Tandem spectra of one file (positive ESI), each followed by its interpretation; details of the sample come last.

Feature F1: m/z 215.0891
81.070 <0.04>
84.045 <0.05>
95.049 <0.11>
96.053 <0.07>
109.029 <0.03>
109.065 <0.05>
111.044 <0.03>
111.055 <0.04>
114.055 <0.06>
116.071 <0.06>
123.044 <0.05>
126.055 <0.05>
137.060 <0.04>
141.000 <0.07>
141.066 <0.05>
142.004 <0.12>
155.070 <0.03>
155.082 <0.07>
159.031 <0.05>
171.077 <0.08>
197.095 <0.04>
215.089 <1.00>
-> Tentative composition C8H16NaO5+. Retention time: 1.1 min.

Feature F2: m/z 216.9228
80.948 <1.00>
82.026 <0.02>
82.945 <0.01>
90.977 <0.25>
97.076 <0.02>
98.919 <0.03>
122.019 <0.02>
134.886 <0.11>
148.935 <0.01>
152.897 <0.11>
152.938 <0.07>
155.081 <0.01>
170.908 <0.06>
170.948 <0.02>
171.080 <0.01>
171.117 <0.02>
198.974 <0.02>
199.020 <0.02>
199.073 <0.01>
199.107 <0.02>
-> Probably not a sample metabolite as such: salt cluster ion, C2O2ClF3Na3+. Retention time: 0.6 min.

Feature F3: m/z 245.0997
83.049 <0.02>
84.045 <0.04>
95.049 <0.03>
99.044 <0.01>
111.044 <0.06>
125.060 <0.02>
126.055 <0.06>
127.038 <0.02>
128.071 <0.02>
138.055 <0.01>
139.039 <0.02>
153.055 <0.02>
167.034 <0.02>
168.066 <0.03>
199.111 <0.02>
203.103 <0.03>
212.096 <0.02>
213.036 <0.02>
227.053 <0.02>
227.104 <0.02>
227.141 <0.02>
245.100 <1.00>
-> Tentative composition C9H18NaO6+. This scan alone may not settle the call. Retention time: 1.0 min.

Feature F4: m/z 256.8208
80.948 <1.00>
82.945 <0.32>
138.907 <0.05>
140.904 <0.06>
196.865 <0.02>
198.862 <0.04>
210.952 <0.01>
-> Likely inorganic or metal-containing ion. Retention time: 0.6 min.

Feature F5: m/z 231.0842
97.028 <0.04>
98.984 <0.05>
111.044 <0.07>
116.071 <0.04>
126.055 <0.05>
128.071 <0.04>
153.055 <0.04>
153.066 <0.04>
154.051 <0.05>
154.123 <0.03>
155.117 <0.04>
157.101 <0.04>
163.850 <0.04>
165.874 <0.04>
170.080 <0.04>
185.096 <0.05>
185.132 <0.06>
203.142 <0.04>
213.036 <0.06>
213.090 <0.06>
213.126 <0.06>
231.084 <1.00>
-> Tentative composition C8H16NaO6+. This scan alone may not settle the call. Retention time: 0.8 min.

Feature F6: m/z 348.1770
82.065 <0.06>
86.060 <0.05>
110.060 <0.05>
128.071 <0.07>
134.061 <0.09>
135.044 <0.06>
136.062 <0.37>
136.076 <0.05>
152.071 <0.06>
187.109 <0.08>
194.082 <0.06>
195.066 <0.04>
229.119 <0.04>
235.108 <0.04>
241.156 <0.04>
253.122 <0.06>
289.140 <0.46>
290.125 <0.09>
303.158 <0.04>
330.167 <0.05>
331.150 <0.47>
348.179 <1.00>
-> Neutral losses: NH3 to 331.150, H2O to 330.167. Small ions: 152.071 C8H10NO2+, 136.062 C5H6N5+, 128.071 C6H10NO2+, 110.060 C6H8NO+, 86.060 C4H8NO+, 82.065 C5H8N+. Commonly read as 136.062 (protonated adenine), though other structures fit. Retention time: 0.9 min.

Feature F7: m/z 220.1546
83.049 <0.05> C5H7O+
85.065 <0.06> C5H9O+
88.076 <0.04> C4H10NO+
97.028 <0.04> C5H5O2+
97.065 <0.11> C6H9O+
98.060 <0.03> C5H8NO+
99.044 <0.04> C5H7O2+
102.092 <0.06> C5H12NO+
113.060 <0.26> C6H9O2+
124.076 <0.04> C7H10NO+ loss of C3H12O3
125.060 <0.04> C7H9O2+ loss of C3H13NO2
128.107 <0.05> C7H14NO+ loss of C3H8O3
140.107 <0.05> C8H14NO+ loss of C2H8O3
142.050 <0.04>
142.087 <0.04> C7H12NO2+ loss of C3H10O2
146.118 <0.13> C7H16NO2+ loss of C3H6O2
172.943 <0.04>
184.097 <0.05>
190.953 <0.04>
202.108 <0.07>
202.144 <0.06> C10H20NO3+ loss of H2O
220.155 <1.00> C10H22NO4+ (precursor)
-> C10H22NO4+; most likely C10H21NO4 as [M+H]+. No structure assigned. Retention time: 0.8 min.

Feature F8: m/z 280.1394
83.049 <0.12> C5H7O+
111.044 <0.10> C6H7O2+
116.071 <0.10> C5H10NO2+
124.076 <0.12> C7H10NO+
125.060 <0.11> C7H9O2+
126.055 <0.11> C6H8NO2+
127.039 <0.09> C6H7O3+
132.102 <0.10> C6H14NO2+
134.060 <0.10> C8H8NO+
152.071 <0.10> C8H10NO2+
160.097 <0.13> C7H14NO3+
164.920 <0.13>
169.049 <0.10> C8H9O4+
194.081 <0.10> C10H12NO3+ loss of CH10O4
212.091 <0.19> C10H14NO4+ loss of CH8O3
219.057 <0.27>
220.060 <0.46>
226.107 <0.14> C11H16NO4+ loss of 3 H2O
230.102 <0.14> C10H16NO5+ loss of CH6O2
244.118 <0.38> C11H18NO5+ loss of 2 H2O
248.113 <0.32> C10H18NO6+ loss of CH4O
262.129 <1.00> C11H20NO6+ loss of H2O
-> C11H22NO7+; most likely C11H21NO7 as [M+H]+. No structure assigned. Retention time: 0.7 min.

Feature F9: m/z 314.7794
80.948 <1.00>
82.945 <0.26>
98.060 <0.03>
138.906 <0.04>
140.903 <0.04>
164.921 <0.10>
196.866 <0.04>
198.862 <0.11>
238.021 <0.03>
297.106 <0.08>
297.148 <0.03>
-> Likely inorganic or metal-containing ion. Retention time: 0.7 min.

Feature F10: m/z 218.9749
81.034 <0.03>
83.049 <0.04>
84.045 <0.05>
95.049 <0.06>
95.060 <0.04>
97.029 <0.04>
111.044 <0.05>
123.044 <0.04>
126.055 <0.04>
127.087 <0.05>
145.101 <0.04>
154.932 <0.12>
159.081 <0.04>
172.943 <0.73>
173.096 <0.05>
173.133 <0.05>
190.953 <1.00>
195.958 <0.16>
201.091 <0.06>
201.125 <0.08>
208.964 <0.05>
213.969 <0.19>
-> Likely inorganic or metal-containing ion. Retention time: 0.9 min.

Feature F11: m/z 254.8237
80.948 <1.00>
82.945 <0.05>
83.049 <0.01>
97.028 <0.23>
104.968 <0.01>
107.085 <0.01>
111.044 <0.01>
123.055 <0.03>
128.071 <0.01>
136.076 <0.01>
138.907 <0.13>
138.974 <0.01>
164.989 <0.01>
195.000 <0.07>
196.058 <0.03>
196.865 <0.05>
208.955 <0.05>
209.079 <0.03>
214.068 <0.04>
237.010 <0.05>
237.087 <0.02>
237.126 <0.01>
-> Probably not a sample metabolite as such: salt cluster ion, Cl4Na5+. Retention time: 0.7 min.

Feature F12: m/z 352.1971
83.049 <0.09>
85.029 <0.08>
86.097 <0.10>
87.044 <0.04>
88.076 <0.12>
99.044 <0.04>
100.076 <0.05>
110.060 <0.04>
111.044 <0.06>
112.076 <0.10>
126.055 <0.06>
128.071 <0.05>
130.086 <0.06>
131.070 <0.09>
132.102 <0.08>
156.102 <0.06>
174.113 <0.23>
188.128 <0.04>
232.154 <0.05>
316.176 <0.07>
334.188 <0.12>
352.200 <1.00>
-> Neutral losses: 2 H2O to 316.176. Small ions: 174.113 C8H16NO3+, 156.102 C8H14NO2+, 132.102 C6H14NO2+, 131.070 C6H11O3+, 130.086 C6H12NO2+, 128.071 C6H10NO2+, 126.055 C6H8NO2+, 112.076 C6H10NO+, 111.044 C6H7O2+, 110.060 C6H8NO+, 100.076 C5H10NO+, 99.044 C5H7O2+, 88.076 C4H10NO+, 87.044 C4H7O2+, 86.097 C5H12N+, 85.029 C4H5O2+, 83.049 C5H7O+. Commonly read as 86.097 (leucine or isoleucine immonium), though other structures fit. Retention time: 0.9 min.

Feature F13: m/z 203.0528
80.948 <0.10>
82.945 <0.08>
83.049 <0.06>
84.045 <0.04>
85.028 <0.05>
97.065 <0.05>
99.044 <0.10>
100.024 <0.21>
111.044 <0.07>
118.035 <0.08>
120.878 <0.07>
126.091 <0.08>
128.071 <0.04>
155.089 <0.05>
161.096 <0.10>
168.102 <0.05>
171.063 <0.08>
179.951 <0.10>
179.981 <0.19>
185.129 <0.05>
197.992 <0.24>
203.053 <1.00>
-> Ion formula C6H12NaO6+; adduct and structure open. This scan alone may not settle the call. Retention time: 0.7 min.

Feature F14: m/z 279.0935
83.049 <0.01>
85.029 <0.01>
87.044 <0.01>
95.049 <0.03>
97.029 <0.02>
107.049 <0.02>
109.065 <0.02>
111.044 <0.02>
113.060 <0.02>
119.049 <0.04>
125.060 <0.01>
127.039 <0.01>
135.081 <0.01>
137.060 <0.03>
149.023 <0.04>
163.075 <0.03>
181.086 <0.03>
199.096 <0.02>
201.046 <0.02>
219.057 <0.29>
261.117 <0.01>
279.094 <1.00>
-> Tentative composition C18H16OP+. Retention time: 0.9 min.

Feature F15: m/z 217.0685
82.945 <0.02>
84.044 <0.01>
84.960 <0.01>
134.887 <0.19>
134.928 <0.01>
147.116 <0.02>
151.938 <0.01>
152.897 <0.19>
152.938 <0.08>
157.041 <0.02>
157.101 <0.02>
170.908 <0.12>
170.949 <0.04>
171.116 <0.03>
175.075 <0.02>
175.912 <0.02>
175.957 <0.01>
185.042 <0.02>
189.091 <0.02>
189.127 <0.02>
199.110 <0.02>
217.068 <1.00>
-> Tentative composition C7H14NaO6+. This scan alone may not settle the call. Retention time: 0.8 min.

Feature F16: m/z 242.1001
77.950 <0.01>
82.065 <0.02> C5H8N+
93.033 <0.02> C6H5O+
94.065 <0.02> C6H8N+
95.049 <0.02> C6H7O+
137.107 <0.02>
140.178 <0.01>
152.070 <0.02> C8H10NO2+ loss of CH7NaO3
154.954 <0.02>
164.069 <0.02> C7H11NNaO2+ loss of C2H6O3
168.066 <0.02> C8H10NO3+ loss of CH7NaO2
182.118 <0.06>
201.073 <0.38> C7H14NaO5+ loss of C2H3N
206.117 <0.02>
210.073 <0.05> C8H13NNaO4+ loss of CH4O
218.001 <0.02>
224.055 <0.03>
224.091 <0.08>
224.128 <0.05>
242.099 <1.00> C9H17NNaO5+ (precursor)
-> Tentative composition C9H17NNaO5+. This scan alone may not settle the call. Retention time: 1.0 min.

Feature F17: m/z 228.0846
80.948 <0.01>
82.945 <0.02>
96.045 <0.01> C5H6NO+
104.901 <0.01>
124.037 <0.01> C4H7NNaO2+
125.071 <0.01>
150.091 <0.02>
152.070 <0.02> C8H10NO2+ loss of H5NaO3
163.938 <0.05>
164.107 <0.01>
168.064 <0.01>
181.949 <0.10>
182.118 <0.01>
186.954 <0.01>
187.058 <0.19> C6H12NaO5+ loss of C2H3N
192.065 <0.01>
192.102 <0.01>
196.059 <0.02> C7H11NNaO4+ loss of CH4O
204.965 <0.01>
210.074 <0.11> C8H13NNaO4+ loss of H2O
210.113 <0.01>
228.085 <1.00> C8H15NNaO5+ (precursor)
-> C8H15NNaO5+; most likely C8H15NO5 as [M+Na]+. No structure assigned. This scan alone may not settle the call. Retention time: 0.7 min.

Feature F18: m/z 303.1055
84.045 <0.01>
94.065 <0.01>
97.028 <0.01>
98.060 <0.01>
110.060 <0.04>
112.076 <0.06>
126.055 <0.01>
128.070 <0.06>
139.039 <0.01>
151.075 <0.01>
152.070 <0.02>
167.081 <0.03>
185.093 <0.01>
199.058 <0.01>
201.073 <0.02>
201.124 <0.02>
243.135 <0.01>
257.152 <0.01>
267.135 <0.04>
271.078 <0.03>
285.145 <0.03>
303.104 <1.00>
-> Small ions: 167.081 C8H11N2O2+, 152.070 C8H10NO2+, 139.039 C7H7O3+, 128.070 C6H10NO2+, 126.055 C6H8NO2+, 112.076 C6H10NO+, 110.060 C6H8NO+, 98.060 C5H8NO+, 97.028 C5H5O2+, 94.065 C6H8N+, 84.045 C4H6NO+. Commonly read as 84.045 (glutamate or glutamine fragment), though other structures fit. Retention time: 0.9 min.

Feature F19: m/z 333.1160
95.049 <0.01> C6H7O+
97.076 <0.01>
99.044 <0.02> C5H7O2+
107.976 <0.01>
110.060 <0.01>
111.044 <0.01> C6H7O2+
121.065 <0.01> C8H9O+
125.060 <0.01> C7H9O2+
187.058 <0.02> C6H12NaO5+
215.089 <0.03> C8H16NaO5+
227.144 <0.01>
229.103 <0.02>
231.084 <0.02> C8H16NaO6+
273.060 <0.01>
287.133 <0.01>
289.156 <0.01>
297.146 <0.01>
301.089 <0.03> C11H18NaO8+ loss of CH4O
315.069 <0.02>
315.106 <0.04> C12H20NaO8+ loss of H2O
315.159 <0.03>
333.115 <1.00> C12H22NaO9+ (precursor)
-> Tentative composition C12H22NaO9+. This scan alone may not settle the call. Retention time: 1.0 min.
Structure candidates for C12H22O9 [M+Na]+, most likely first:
CC1OC(OC2OC(C)C(O)C(O)C2O)C(O)C(O)C1O, p=0.13
CC1OC(OC2C(CO)OCC(O)C2O)C(O)C(O)C1O, p=0.10
alpha-Rhap-(1->3)-Rhap, CC1OC(OC2C(O)C(C)OC(O)C2O)C(O)C(O)C1O, p=0.06
CC1OC(OC2C(O)CC(CO)OC2O)C(O)C(O)C1O, p=0.05
CC1OC(OC2C(CO)OC(CO)C2O)C(O)C(O)C1O, p=0.05
not listed, p=0.61

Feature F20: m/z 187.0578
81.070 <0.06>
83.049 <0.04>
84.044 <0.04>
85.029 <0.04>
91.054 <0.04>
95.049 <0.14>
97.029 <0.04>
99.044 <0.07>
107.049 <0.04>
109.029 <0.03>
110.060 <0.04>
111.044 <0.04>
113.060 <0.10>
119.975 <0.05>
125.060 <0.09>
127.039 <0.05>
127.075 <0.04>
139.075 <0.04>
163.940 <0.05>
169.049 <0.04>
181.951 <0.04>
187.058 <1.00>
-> C6H12NaO5+; most likely C6H12O5 as [M+Na]+. No structure assigned. Retention time: 0.9 min.

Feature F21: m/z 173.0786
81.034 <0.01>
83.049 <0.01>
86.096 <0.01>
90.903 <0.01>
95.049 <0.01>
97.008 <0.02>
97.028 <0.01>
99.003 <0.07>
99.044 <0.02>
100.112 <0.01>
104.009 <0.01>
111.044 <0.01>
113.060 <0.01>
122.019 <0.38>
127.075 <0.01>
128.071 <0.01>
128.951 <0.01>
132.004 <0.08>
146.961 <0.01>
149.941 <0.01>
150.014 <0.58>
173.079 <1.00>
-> Tentative composition C6H14NaO4+. Retention time: 1.0 min.

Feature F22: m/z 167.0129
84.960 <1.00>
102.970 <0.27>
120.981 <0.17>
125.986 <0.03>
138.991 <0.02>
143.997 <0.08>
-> Likely inorganic or metal-containing ion. Retention time: 0.7 min.

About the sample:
Source given for the study: environmental samples
Mass spectrometer: Q Exactive
Material: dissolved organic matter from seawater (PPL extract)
Extract: solid phase extraction (PPL), methanol
Method: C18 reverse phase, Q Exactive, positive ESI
Study: Lab ETNP 2017 and 2018
